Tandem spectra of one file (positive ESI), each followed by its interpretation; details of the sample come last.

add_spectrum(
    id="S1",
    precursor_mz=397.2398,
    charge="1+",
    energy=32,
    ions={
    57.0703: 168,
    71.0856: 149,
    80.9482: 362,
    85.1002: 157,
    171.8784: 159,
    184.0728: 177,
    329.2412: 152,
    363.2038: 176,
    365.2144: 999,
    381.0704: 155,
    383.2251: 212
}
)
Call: Mass differences fit CH4O to 365.2144. By mass alone: 71.0856 C5H11+, 57.0703 C4H9+. Retention 17.1 min.

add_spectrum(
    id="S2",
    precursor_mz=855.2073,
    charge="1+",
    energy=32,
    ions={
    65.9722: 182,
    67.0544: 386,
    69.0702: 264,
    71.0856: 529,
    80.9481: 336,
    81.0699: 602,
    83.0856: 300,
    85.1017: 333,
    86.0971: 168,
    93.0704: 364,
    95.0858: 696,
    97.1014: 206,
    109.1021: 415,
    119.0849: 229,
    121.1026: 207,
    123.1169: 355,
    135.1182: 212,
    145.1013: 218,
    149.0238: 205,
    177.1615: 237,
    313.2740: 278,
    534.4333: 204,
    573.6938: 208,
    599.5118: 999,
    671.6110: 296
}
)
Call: By mass alone: 145.1013 C11H13+, 123.1169 C9H15+, 97.1014 C7H13+, 95.0858 C7H11+, 93.0704 C7H9+, 86.0971 C5H12N+, 85.1017 C6H13+, 83.0856 C6H11+, 81.0699 C6H9+, 71.0856 C5H11+, 69.0702 C5H9+, 67.0544 C5H7+. Often a marker: 86.0971 (leucine or isoleucine immonium); isomers are possible. Retention 17.3 min.

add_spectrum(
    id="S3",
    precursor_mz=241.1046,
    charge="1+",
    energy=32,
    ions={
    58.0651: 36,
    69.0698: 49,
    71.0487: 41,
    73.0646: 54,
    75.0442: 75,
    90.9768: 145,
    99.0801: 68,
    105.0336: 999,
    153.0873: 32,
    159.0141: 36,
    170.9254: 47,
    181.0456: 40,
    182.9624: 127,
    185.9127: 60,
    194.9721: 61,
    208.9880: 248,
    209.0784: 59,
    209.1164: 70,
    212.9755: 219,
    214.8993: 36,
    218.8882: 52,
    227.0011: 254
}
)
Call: By mass alone: 75.0442 C3H7O2+, 73.0646 C4H9O+. The spectrum may be mixed. Retention 17.3 min.

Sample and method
Organism or sample type: Homo sapiens
Mass spectrometer: Thermo Q Exactive HF-X Orbitrap
Sample metadata: clinical group: low semen quality; material: seminal plasma; birth outcome: Live birth; seminal quality: LSQ; chromatography: Reversed phase; Acquity UPLC HSS T3 C18 (100 x 2.1mm, 1.8um)
Study: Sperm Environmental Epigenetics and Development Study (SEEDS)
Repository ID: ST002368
